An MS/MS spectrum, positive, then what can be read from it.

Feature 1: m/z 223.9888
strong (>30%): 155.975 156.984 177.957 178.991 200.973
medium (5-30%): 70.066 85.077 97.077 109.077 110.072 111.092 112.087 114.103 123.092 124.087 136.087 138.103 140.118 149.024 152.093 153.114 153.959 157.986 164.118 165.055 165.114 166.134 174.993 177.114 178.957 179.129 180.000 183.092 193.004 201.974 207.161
Losses from the precursor: CO2 to 180.000. Eluted at 9.0 min.

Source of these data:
Organism or sample type: Mus musculus
Instrument: Q Exactive Plus
Run details: material: cells; treatment: imidacloprid; strain: Neuro-2a
Data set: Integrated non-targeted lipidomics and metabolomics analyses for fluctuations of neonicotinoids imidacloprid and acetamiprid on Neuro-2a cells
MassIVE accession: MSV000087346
